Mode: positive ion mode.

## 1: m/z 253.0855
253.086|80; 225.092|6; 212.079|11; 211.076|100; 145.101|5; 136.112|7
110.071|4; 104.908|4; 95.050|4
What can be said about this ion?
C16H13O3+; most likely C16H12O3 as [M+H]+. No structure assigned. Retention time: 3.9 min.
Peaks:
  211.076: C14H11O2+ loss of C2H2O
  225.092: C15H13O2+ loss of CO
  253.086: precursor

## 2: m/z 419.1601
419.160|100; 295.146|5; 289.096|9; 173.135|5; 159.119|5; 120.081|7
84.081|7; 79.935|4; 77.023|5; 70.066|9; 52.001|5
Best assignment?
C19H28N2NaO5S+; most likely C19H28N2O5S as [M+Na]+. No structure assigned. A better scan would help confirm this. Retention time: 3.9 min.
Ranked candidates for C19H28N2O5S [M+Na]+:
  CC(C)(CO)C(O)C(=O)NCCC(=O)NCCSC(=O)Cc1ccccc1 (in silico), p=0.17
  other, p=0.83
Peaks:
  70.066: C4H8N+
  77.023: C2H5O3+
  84.081: C5H10N+
  120.081: C8H10N+
  419.160: precursor

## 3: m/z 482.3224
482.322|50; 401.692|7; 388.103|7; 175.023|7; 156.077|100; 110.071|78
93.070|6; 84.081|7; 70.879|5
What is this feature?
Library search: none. Ranked ion formulas (unconfirmed): C25H44N3O6+ (78% of fragment height). By mass alone: 156.077 C6H10N3O2+, 110.071 C5H8N3+, 93.070 C7H9+, 84.081 C5H10N+. Retention time: 4.1 min.

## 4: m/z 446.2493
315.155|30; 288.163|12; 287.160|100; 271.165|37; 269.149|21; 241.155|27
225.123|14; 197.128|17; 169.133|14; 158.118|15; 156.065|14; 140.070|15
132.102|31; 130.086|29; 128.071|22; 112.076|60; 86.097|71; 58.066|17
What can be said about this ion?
C20H36N3O8+; most likely C20H35N3O8 as [M+H]+. No structure assigned. Retention time: 3.8 min.
Peaks:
  58.066: C3H8N+
  86.097: C5H12N+
  112.076: C6H10NO+
  128.071: C6H10NO2+
  130.086: C6H12NO2+
  132.102: C6H14NO2+
  140.070: C7H10NO2+
  156.065: C7H10NO3+
  158.118: C8H16NO2+
  169.133: C9H17N2O+
  197.128: C10H17N2O2+
  225.123: C11H17N2O3+
  241.155: C12H21N2O3+
  271.165: C13H23N2O4+
  287.160: C13H23N2O5+
  315.155: C14H23N2O6+

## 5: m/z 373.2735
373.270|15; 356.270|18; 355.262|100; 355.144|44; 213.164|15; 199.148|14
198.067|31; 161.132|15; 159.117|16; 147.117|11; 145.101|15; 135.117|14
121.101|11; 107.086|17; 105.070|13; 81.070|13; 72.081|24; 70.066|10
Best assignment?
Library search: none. Formula: undetermined. By mass alone: 161.132 C12H17+, 159.117 C12H15+, 147.117 C11H15+, 145.101 C11H13+, 135.117 C10H15+, 121.101 C9H13+, 107.086 C8H11+, 105.070 C8H9+, 81.070 C6H9+, 72.081 C4H10N+, 70.066 C4H8N+. Retention time: 3.8 min.

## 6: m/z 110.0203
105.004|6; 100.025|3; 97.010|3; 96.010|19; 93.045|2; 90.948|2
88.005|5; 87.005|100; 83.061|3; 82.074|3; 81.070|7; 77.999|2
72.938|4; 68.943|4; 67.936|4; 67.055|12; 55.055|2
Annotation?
Likely magnesium adduct ion: MgC2H4N3O+. A better scan would help confirm this. Retention time: 4.2 min.

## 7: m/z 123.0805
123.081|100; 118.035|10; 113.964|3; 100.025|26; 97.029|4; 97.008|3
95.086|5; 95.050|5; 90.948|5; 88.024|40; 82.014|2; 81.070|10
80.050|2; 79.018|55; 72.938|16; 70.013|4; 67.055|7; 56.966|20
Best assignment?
C8H11O+; most likely C8H10O as [M+H]+. No structure assigned. Retention time: 3.8 min.

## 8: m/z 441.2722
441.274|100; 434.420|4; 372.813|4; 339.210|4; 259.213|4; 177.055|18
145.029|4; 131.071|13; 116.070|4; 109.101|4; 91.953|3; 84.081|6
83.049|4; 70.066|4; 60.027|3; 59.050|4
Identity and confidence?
Best ion formula, uncertain: C24H38N2NaO4+. A better scan would help confirm this. Retention time: 4.0 min.
Ranked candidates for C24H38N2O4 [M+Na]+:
  CCCCCCCCCC(=O)NCCCCNC(=O)C=Cc1ccc(O)c(OC)c1 (in silico), p=0.12
  other, p=0.88
Peaks:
  59.050: C3H7O+
  70.066: C4H8N+
  83.049: C5H7O+
  84.081: C5H10N+
  109.101: C8H13+
  116.070: C5H10NO2+
  131.071: C6H11O3+
  145.029: C9H5O2+
  177.055: C10H9O3+
  441.274: precursor

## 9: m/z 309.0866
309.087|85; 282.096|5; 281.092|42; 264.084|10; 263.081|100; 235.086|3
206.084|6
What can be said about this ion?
[M+H]+ of C17H12N2O4, probably Flazin, O=C(O)c1cc2c([nH]c3ccccc32)c(-c2ccc(CO)o2)n1. Retention time: 3.8 min.
Ranked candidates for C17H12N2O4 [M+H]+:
  Flazin, O=C(O)c1cc2c([nH]c3ccccc32)c(-c2ccc(CO)o2)n1, p=0.75
  other, p=0.25
Peaks:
  263.081: C16H11N2O2+ loss of CH2O2
  281.092: C16H13N2O3+ loss of CO
  309.087: precursor

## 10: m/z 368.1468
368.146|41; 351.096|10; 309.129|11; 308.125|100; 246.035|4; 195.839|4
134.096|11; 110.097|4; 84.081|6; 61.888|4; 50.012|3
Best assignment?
C19H23NNaO5+; most likely C19H23NO5 as [M+Na]+. No structure assigned. This ion alone may not settle the call. Retention time: 3.8 min.
Peaks:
  84.081: C5H10N+
  134.096: C9H12N+
  308.125: C17H19NNaO3+ loss of C2H4O2
  368.146: precursor

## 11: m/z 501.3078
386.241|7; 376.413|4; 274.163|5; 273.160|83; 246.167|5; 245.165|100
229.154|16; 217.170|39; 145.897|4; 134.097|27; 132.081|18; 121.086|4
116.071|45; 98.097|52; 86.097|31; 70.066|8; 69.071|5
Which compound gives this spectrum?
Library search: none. Formula: undetermined. By mass alone: 134.097 C9H12N+, 132.081 C9H10N+, 116.071 C5H10NO2+, 98.097 C6H12N+, 86.097 C5H12N+. Retention time: 4.0 min.

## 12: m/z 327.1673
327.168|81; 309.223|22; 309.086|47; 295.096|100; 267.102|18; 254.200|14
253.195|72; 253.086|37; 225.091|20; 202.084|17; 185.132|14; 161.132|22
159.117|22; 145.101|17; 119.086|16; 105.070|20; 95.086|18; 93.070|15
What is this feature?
Best ion formula, uncertain: C17H24N2NaO3+. A better scan would help confirm this. Retention time: 4.0 min.

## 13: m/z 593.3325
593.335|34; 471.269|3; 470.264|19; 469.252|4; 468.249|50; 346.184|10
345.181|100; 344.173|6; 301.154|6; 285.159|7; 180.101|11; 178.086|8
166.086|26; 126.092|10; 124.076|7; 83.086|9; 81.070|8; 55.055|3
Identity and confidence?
Tentatively Urobilinogen, CCC1=C(C)C(Cc2[nH]c(Cc3[nH]c(CC4NC(=O)C(C)=C4CC)c(C)c3CCC(=O)O)c(CCC(=O)O)c2C)NC1=O (C33H44N4O6, [M+H]+). Likely class: Tetrapyrroles and derivatives. Retention time: 3.8 min.
Ranked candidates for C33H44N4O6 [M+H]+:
  Urobilinogen, CCC1=C(C)C(Cc2[nH]c(Cc3[nH]c(CC4NC(=O)C(C)=C4CC)c(C)c3CCC(=O)O)c(CCC(=O)O)c2C)NC1=O, p=0.54
  other, p=0.46
Peaks:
  81.070: C6H9+
  83.086: C6H11+
  124.076: C7H10NO+
  126.092: C7H12NO+
  166.086: C9H12NO2+
  178.086: C10H12NO2+
  180.101: C8H12N4O+•
  285.159: C17H21N2O2+
  345.181: C19H25N2O4+
  468.249: C26H34N3O5+
  593.335: precursor

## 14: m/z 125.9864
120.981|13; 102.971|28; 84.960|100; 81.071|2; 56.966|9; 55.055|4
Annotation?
Likely calcium adduct ion: CaC3H4NO2+. Retention time: 3.8 min.

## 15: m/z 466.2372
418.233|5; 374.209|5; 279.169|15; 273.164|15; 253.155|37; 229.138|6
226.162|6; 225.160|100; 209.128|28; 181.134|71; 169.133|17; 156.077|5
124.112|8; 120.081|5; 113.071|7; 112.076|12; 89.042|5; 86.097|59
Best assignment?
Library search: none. Formula: undetermined. By mass alone: 124.112 C8H14N+, 113.071 C5H9N2O+, 112.076 C6H10NO+, 86.097 C5H12N+. Retention time: 4.0 min.

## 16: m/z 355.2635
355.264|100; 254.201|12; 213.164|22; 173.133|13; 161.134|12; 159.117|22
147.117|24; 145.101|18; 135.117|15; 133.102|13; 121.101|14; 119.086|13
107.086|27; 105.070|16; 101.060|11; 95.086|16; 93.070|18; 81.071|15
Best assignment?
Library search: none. Formula: undetermined. By mass alone: 173.133 C13H17+, 159.117 C12H15+, 147.117 C11H15+, 145.101 C11H13+, 135.117 C10H15+, 133.102 C10H13+, 121.101 C9H13+, 119.086 C9H11+, 107.086 C8H11+, 105.070 C8H9+, 101.060 C5H9O2+, 95.086 C7H11+, 93.070 C7H9+, 81.071 C6H9+. Retention time: 4.1 min.

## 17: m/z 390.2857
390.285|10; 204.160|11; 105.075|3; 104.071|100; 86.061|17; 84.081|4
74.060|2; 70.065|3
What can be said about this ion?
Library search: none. Ranked ion formulas (unconfirmed): C20H40NO6+ (93% of fragment height). By mass alone: 104.071 C4H10NO2+, 86.061 C4H8NO+. Retention time: 3.8 min.

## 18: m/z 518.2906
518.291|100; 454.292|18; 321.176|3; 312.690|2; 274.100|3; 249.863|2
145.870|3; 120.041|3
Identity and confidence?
Best ion formula, uncertain: C27H45NNaO5S+. A better scan would help confirm this. Retention time: 4.1 min.
Peaks:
  321.176: C18H27NO2S+•
  454.292: C26H41NNaO4+ loss of CH4OS
  518.291: precursor

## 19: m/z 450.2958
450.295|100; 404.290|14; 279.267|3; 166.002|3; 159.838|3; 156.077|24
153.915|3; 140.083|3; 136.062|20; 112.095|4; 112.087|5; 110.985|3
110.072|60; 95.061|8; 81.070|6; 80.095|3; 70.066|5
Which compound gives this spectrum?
C24H40N3O5+; most likely C24H39N3O5 as [M+H]+. No structure assigned. Likely class: Carboxylic acids and derivatives. A better scan would help confirm this. Retention time: 3.9 min.
Peaks:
  70.066: C4H8N+
  81.070: C6H9+
  95.061: C5H7N2+
  110.072: C5H8N3+
  112.087: C5H10N3+
  156.077: C6H10N3O2+
  404.290: C23H38N3O3+ loss of CH2O2
  450.295: precursor

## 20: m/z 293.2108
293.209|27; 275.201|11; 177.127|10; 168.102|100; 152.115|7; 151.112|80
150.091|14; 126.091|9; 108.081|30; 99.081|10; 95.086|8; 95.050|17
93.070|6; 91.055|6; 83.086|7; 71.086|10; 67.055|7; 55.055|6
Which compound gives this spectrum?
Ion formula C18H29O3+; adduct and structure open. Retention time: 4.0 min.

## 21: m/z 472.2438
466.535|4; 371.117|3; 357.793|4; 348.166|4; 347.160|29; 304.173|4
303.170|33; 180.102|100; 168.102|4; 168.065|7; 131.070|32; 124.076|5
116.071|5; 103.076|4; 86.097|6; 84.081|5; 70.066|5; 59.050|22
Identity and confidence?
Best ion formula, uncertain: C25H34N3O6+. This ion alone may not settle the call. Retention time: 3.8 min.
Peaks:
  59.050: C3H7O+
  70.066: C4H8N+
  84.081: C5H10N+
  86.097: C5H12N+
  116.071: C5H10NO2+
  124.076: C7H10NO+
  131.070: C6H11O3+
  168.065: C8H10NO3+
  180.102: C10H14NO2+
  303.170: C17H23N2O3+
  347.160: C18H23N2O5+

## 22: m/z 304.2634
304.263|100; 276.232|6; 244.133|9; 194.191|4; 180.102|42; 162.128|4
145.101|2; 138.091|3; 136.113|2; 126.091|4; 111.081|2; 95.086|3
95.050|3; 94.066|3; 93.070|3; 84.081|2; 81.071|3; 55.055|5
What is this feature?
Best ion formula, uncertain: C20H34NO+. A better scan would help confirm this. Retention time: 3.8 min.

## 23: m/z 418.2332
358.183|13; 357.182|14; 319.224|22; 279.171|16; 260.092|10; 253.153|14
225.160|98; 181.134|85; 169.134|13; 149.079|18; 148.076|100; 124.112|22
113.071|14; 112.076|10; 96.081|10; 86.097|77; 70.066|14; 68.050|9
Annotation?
Best ion formula, uncertain: C22H32N3O5+. A better scan would help confirm this. Retention time: 3.8 min.
Ranked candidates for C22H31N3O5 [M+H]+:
  CCC(C)C(NC(=O)C1CCCN1C(C)=O)C(=O)NC(Cc1ccccc1)C(=O)O (in silico), p=0.07
  CC(=O)N1CCCC1C(=O)NC(CC(C)C)C(=O)NC(Cc1ccccc1)C(=O)O (in silico), p=0.03
  other, p=0.90
Peaks:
  68.050: C4H6N+
  70.066: C4H8N+
  86.097: C5H12N+
  96.081: C6H10N+
  112.076: C6H10NO+
  113.071: C5H9N2O+
  124.112: C8H14N+
  148.076: C9H10NO+
  169.134: C9H17N2O+
  181.134: C10H17N2O+
  225.160: C12H21N2O2+
  260.092: C14H14NO4+
  279.171: C15H23N2O3+
  357.182: C20H25N2O4+ loss of C2H7NO

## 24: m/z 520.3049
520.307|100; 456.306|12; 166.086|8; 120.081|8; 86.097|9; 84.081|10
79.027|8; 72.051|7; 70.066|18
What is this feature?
Best ion formula, uncertain: C27H47NNaO5S+. A better scan would help confirm this. Retention time: 3.9 min.
Peaks:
  70.066: C4H8N+
  84.081: C5H10N+
  86.097: C5H12N+
  120.081: C8H10N+
  166.086: C9H12NO2+
  520.307: precursor

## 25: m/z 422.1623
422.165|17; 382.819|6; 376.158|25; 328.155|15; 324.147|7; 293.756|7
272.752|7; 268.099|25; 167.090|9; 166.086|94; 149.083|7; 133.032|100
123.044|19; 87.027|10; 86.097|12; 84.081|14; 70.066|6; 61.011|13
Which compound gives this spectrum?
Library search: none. Formula: undetermined. Losses from the precursor: CH2O2 to 376.158. By mass alone: 123.044 C7H7O2+, 86.097 C5H12N+, 84.081 C5H10N+, 70.066 C4H8N+. Retention time: 3.9 min.

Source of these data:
Sample origin: Rattus norvegicus
Instrument: Q Exactive
This injection: extract: methanol-water methanol-water (1:1); material: feces; time: time point 1; treatment: control diet; strain: Sprague Dawley; latitude and longitude as deposited: 42.06 N, 87.67 W; method: C18 reverse phase, positive mode, Q Exactive
Dataset: ONR Primary - Stool and Plasma
Keywords: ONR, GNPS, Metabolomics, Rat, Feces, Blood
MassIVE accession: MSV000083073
